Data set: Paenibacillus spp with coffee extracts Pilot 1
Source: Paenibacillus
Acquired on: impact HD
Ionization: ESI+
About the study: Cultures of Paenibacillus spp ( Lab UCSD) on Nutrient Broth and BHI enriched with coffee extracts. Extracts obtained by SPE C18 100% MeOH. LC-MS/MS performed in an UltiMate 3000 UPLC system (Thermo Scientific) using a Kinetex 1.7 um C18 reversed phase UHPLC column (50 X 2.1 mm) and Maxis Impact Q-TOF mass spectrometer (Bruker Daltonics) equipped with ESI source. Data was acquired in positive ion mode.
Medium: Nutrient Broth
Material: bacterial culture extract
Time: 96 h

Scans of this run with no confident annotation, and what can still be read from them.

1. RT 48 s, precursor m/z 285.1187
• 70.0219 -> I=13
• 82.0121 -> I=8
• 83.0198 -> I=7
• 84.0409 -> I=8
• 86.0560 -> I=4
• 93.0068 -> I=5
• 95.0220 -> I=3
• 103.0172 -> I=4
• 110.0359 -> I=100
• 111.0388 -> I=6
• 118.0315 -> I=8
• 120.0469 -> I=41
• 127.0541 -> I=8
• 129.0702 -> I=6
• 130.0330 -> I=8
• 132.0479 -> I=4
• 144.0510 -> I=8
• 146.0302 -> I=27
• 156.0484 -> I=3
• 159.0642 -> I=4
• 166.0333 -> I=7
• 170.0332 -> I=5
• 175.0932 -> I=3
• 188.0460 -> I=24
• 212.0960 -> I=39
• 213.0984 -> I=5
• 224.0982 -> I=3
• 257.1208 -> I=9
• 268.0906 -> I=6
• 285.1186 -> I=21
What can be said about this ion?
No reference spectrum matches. No formula scored well.

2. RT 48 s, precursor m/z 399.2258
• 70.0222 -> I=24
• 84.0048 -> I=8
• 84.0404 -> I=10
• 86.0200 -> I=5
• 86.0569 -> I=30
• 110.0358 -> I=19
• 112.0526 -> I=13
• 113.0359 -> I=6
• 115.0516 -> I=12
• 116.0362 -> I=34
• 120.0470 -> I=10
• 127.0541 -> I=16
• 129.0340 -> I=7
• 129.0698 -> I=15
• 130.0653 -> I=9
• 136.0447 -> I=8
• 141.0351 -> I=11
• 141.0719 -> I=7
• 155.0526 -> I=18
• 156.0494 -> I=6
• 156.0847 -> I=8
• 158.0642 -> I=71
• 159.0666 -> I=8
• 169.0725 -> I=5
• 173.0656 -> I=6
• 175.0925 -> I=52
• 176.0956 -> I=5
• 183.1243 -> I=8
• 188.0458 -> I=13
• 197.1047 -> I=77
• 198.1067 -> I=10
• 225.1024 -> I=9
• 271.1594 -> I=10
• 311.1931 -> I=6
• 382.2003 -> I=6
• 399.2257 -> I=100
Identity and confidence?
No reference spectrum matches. No formula scored well. By mass alone: 130.0653 C9H8N+, 127.0541 C10H7+.

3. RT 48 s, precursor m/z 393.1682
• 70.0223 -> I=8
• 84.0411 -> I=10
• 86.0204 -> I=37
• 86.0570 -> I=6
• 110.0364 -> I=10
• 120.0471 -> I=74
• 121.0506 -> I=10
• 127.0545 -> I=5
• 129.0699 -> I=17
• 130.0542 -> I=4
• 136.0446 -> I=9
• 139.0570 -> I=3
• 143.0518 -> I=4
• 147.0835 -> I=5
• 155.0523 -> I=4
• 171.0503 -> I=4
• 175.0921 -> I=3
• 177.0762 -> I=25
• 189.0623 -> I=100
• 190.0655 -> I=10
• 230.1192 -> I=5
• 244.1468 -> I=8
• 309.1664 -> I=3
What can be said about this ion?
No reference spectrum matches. No formula scored well. By mass alone: 127.0545 C10H7+.
